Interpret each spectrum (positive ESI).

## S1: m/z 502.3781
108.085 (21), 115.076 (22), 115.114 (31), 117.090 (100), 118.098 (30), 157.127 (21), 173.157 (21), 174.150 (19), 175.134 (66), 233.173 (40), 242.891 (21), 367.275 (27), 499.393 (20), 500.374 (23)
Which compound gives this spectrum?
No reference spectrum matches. Formula: undetermined. Low-mass fragments fit 118.098 C4H12N3O+. Elutes at 512 s.

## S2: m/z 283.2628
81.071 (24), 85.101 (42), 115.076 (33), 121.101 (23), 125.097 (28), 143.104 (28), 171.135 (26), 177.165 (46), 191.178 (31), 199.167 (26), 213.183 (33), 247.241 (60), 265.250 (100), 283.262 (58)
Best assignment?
Probably FA 18:1, C18H34O2, as [M+H]+. Elutes at 478 s.
Peak assignments: 85.101 C6H13+ | 115.076 C6H11O2+ | 121.101 C9H13+ | 125.097 C8H13O+ | 199.167 C12H23O2+ | 213.183 C13H25O2+ | 247.241 C18H31+ | 265.250 C18H33O+ | 283.262 precursor

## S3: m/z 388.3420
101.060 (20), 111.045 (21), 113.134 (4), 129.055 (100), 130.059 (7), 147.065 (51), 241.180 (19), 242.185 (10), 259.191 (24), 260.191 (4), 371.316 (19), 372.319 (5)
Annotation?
Likely Di(2-ethylhexyl) adipate, CCCCC(CC)COC(=O)CCCCC(=O)OCC(CC)CCCC (C22H42O4, [M+NH4]+). Likely class: Fatty Acyls. Elutes at 518 s.
Peak assignments: 101.060 C5H9O2+ | 111.045 C6H7O2+ | 113.134 C8H17+ (piece *CC(CC)CCCC) | 129.055 C6H9O3+ | 147.065 C6H11O4+ | 259.191 C14H27O4+ (piece *OC(=O)CCCCC(=O)OCC(CC)CCCC) | 371.316 C22H43O4+
Chance of each structure for C22H42O4 [M+NH4]+: Di(2-ethylhexyl) adipate, CCCCC(CC)COC(=O)CCCCC(=O)OCC(CC)CCCC, p=0.88 | not listed, p=0.12

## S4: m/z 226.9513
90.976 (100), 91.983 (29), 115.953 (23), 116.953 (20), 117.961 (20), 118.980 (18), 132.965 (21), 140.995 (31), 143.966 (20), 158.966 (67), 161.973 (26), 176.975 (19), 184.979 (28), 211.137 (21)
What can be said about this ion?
Reads as salt cluster ion (C3HO4F3Na3+). This scan alone may not settle the call. Elutes at 587 s.

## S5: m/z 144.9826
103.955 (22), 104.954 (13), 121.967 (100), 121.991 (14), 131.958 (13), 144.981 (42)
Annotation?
Likely inorganic or metal-containing ion. Elutes at 568 s.

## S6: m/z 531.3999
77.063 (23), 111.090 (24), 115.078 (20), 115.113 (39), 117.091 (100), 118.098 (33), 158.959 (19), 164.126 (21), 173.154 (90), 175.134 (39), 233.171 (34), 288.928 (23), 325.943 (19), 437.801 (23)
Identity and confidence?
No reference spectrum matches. Formula: undetermined. Low-mass fragments fit 118.098 C4H12N3O+. Elutes at 523 s.

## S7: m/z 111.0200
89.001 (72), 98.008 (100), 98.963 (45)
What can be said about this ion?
Ion formula probably C2H8O3P+. This scan alone may not settle the call. Some main peaks are unassigned, so the spectrum may be mixed. Elutes at 482 s.

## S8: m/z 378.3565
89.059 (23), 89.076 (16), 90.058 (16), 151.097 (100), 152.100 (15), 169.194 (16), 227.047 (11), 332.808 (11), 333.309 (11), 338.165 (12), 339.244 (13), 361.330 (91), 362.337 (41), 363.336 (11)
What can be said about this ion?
C21H48NO4+; most likely C21H44O4 as [M+NH4]+. No structure assigned. This scan alone may not settle the call. Elutes at 477 s.
Peak assignments: 151.097 C6H15O4+ | 169.194 C12H25+ | 361.330 C21H45O4+
Chance of each structure for C21H44O4 [M+NH4]+: 2-[2-(2-pentadecoxyethoxy)ethoxy]ethanol, CCCCCCCCCCCCCCCOCCOCCOCCO, p=0.30 | not listed, p=0.70

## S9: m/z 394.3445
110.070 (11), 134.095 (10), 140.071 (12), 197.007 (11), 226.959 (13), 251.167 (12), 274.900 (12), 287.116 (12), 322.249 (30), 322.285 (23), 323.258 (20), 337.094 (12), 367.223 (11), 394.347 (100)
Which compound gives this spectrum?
Composition C28H44N+; not identified further. This scan alone may not settle the call. Elutes at 565 s.

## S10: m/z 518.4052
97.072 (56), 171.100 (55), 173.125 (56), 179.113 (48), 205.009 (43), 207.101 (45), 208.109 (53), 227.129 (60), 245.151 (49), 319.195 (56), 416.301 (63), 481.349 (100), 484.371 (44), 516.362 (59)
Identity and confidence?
Composition C28H56NO7+; not identified further. This scan alone may not settle the call. Some main peaks are unassigned, so the spectrum may be mixed. Elutes at 485 s.

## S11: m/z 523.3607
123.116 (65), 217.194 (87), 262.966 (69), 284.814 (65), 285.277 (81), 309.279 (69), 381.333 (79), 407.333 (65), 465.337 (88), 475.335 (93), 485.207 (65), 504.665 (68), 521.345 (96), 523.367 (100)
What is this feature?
Composition C28H52NaO7+; not identified further. This ion alone may not settle the call. Elutes at 485 s.

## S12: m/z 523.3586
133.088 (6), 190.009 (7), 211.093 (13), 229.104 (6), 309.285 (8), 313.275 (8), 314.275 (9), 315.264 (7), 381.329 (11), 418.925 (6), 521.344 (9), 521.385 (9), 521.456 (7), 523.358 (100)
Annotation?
Ion formula probably C28H52NaO7+. This ion alone may not settle the call. Elutes at 479 s.

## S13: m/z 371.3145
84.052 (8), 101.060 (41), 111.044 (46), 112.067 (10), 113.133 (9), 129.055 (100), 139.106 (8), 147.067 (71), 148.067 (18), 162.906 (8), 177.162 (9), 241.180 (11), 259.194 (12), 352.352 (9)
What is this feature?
Likely Di(2-ethylhexyl) adipate, CCCCC(CC)COC(=O)CCCCC(=O)OCC(CC)CCCC (C22H42O4, [M+H]+). Likely class: Fatty Acyls. This scan alone may not settle the call. Elutes at 517 s.
Peak assignments: 101.060 C5H9O2+ | 111.044 C6H7O2+ | 113.133 C8H17+ (piece *CC(CC)CCCC) | 129.055 C6H9O3+ | 177.162 C13H21+ | 241.180 C14H25O3+ (piece *C(=O)CCCCC(=O)OCC(CC)CCCC)
Chance of each structure for C22H42O4 [M+H]+: Di(2-ethylhexyl) adipate, CCCCC(CC)COC(=O)CCCCC(=O)OCC(CC)CCCC, p=0.80 | not listed, p=0.20

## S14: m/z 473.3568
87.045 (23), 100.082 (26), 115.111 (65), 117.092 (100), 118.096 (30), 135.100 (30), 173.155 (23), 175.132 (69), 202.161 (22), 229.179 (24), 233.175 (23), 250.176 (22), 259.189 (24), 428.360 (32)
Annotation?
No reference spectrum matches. Tentative formulas, best first: C25H49N2O6+ 0.34. Low-mass fragments fit 173.155 C10H21O2+, 135.100 C6H15O3+, 117.092 C6H13O2+, 87.045 C4H7O2+. Elutes at 497 s.

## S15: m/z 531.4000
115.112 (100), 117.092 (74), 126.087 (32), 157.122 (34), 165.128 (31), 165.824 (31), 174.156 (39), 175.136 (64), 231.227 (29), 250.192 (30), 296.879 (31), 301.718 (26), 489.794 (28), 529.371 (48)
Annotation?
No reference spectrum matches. Formula: undetermined. Low-mass fragments fit 165.128 C11H17O+. Elutes at 524 s.

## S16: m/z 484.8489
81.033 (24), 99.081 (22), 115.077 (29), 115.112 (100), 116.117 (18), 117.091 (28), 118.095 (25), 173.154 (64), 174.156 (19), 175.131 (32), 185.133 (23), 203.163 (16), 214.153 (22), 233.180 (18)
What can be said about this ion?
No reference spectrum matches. Formula: undetermined. Low-mass fragments fit 99.081 C6H11O+. Elutes at 500 s.

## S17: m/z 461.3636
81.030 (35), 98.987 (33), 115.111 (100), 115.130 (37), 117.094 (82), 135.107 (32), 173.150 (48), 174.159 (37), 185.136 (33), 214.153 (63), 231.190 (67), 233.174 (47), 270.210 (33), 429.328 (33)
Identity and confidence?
Ion formula probably C29H49O4+. This scan alone may not settle the call. Some main peaks are unassigned, so the spectrum may be mixed. Elutes at 489 s.

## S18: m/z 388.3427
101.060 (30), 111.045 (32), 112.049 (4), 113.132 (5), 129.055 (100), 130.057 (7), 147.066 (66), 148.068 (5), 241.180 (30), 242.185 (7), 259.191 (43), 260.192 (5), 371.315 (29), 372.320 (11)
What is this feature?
Likely Di(2-ethylhexyl) adipate, CCCCC(CC)COC(=O)CCCCC(=O)OCC(CC)CCCC (C22H42O4, [M+NH4]+). Likely class: Fatty Acyls. Elutes at 521 s.
Peak assignments: 101.060 C5H9O2+ | 111.045 C6H7O2+ | 113.132 C8H17+ (piece *CC(CC)CCCC) | 129.055 C6H9O3+ | 147.066 C6H11O4+ | 259.191 C14H27O4+ (piece *OC(=O)CCCCC(=O)OCC(CC)CCCC) | 371.315 C22H43O4+
Chance of each structure for C22H42O4 [M+NH4]+: Di(2-ethylhexyl) adipate, CCCCC(CC)COC(=O)CCCCC(=O)OCC(CC)CCCC, p=0.71 | Dioctyl adipate, CCCCCCCCOC(=O)CCCCC(=O)OCCCCCCCC, p=0.13 | bis(6-methylheptyl) hexanedioate, CC(C)CCCCCOC(=O)CCCCC(=O)OCCCCCC(C)C, p=0.03 | bis(2,2,4-trimethylpentyl) hexanedioate, CC(C)CC(C)(C)COC(=O)CCCCC(=O)OCC(C)(C)CC(C)C, p=0.03 | not listed, p=0.10

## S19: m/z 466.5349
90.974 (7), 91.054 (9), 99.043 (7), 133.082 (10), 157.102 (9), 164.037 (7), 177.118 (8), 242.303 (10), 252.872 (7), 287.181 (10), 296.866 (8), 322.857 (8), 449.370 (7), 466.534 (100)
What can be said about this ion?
Ion formula probably C32H68N+. This scan alone may not settle the call. Elutes at 543 s.

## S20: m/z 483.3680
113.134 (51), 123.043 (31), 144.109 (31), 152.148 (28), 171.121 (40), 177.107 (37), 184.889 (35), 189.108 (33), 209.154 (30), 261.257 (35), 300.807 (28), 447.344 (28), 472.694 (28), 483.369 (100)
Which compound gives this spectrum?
Ion formula probably C28H51O6+. May be an in-source fragment. Some main peaks are unassigned, so the spectrum may be mixed. Elutes at 482 s.

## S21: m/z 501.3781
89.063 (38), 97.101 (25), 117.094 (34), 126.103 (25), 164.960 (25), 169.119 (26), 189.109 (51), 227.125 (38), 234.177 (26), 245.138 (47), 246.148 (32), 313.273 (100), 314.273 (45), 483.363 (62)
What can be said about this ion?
Ion formula probably C28H53O7+. This ion alone may not settle the call. Some main peaks are unassigned, so the spectrum may be mixed. Elutes at 479 s.

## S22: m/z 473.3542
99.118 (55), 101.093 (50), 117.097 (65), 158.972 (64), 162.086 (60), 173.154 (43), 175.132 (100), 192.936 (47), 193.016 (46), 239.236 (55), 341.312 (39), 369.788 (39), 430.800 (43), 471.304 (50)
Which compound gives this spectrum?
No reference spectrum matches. Formula: undetermined. Precursor loses C5H8O4 to 341.312. Low-mass fragments fit 99.118 C7H15+. Elutes at 502 s.

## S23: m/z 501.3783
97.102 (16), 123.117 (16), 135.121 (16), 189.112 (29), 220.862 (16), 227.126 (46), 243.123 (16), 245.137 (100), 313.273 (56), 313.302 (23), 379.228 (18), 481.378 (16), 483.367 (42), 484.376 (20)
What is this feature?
Ion formula probably C28H53O7+. Elutes at 481 s.
Peak assignments: 97.102 C7H13+ | 123.117 C9H15+ | 189.112 C9H17O4+ | 227.126 C12H19O4+ | 243.123 C12H19O5+ | 245.137 C12H21O5+ | 313.273 C19H37O3+ | 483.367 C28H51O6+

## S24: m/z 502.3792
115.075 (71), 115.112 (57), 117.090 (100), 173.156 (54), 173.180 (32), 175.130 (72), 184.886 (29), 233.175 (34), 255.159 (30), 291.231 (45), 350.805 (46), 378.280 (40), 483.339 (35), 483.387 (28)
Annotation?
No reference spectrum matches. Formula: undetermined. Elutes at 510 s.

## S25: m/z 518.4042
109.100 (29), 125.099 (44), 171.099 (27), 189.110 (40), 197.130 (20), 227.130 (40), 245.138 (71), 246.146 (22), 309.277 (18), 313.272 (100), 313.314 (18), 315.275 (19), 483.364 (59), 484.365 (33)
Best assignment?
Composition C28H56NO7+; not identified further. This scan alone may not settle the call. Elutes at 479 s.

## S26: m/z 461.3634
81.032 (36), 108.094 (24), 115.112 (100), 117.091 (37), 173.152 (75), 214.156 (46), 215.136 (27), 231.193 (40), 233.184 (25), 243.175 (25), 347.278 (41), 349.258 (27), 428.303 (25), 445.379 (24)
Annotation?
Ion formula probably C29H49O4+. Some main peaks are unassigned, so the spectrum may be mixed. Elutes at 487 s.

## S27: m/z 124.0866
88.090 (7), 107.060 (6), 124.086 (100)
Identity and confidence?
Ion formula probably C6H10N3+. This scan alone may not settle the call. Elutes at 590 s.

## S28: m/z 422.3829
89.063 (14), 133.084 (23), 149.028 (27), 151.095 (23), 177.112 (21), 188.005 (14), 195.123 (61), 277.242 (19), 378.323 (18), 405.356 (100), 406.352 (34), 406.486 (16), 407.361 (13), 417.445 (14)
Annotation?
Ion formula probably C23H52NO5+. Elutes at 478 s.

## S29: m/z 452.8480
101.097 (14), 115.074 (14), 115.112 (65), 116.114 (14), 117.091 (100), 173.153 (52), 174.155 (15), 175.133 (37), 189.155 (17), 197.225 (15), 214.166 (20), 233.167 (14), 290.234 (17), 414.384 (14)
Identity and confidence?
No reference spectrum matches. Formula: undetermined. Elutes at 486 s.

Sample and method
Organism: Homo sapiens
Instrument: maXis
Study design: Skin swabs from healthy volunteers were collected weekly over 9 weeks while beauty product use was stopped, then a set of common products was applied, then normal routines resumed. The study asks how personal care products change skin chemistry and how long their ingredients persist.
Treatment: common beauty products applied
Method: C18 positive ESI, maXis Q-TOF
Material: skin swab, Foot
Time: week 5.5
Clinical group: healthy
Project: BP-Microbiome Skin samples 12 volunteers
